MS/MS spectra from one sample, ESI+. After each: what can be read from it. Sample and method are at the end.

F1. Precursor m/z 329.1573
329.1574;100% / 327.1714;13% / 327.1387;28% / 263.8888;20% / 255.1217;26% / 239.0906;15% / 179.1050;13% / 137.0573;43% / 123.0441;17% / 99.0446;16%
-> Best ion formula, uncertain: C14H26NaO7+. This ion alone may not settle the call. Retention time: 8.9 min.

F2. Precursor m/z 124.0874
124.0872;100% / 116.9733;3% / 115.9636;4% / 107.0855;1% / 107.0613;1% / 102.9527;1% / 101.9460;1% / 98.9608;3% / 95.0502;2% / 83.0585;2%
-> Best ion formula, uncertain: C6H10N3+. This scan alone may not settle the call. Retention time: 9.1 min.

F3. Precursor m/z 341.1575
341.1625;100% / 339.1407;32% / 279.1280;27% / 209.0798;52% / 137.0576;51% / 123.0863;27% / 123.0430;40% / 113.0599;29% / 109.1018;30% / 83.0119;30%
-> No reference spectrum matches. Formula: undetermined. Fragments with one fitting formula: 109.1018 C8H13+. Retention time: 9.0 min.

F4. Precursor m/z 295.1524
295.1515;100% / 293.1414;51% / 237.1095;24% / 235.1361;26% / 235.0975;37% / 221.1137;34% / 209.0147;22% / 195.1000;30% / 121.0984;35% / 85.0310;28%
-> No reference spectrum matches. Formula: undetermined. Retention time: 9.0 min.

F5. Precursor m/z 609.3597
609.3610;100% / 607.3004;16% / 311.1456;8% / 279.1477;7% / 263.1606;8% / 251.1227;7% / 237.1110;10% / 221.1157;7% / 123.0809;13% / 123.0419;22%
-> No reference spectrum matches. Formula: undetermined. Fragments with one fitting formula: 123.0809 C8H11O+. Retention time: 9.1 min.

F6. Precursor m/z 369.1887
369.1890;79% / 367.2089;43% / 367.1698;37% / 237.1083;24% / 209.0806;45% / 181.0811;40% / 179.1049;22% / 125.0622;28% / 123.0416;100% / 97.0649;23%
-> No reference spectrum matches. Formula: undetermined. Retention time: 9.1 min.

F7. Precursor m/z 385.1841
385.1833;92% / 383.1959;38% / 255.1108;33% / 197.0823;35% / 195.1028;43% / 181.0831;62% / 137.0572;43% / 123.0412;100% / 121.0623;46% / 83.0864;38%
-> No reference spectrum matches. Formula: undetermined. Fragments with one fitting formula: 83.0864 C6H11+. Retention time: 8.9 min.

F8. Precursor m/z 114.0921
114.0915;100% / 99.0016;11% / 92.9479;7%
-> Ion formula C6H12NO+; adduct and structure open. This scan alone may not settle the call. Retention time: 9.1 min.

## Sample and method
Mass spectrometer: maXis
Run type: blank
Method: maXis
Study: UCSF E lenta cultures of 30 isolates
Tags: culture
Accession: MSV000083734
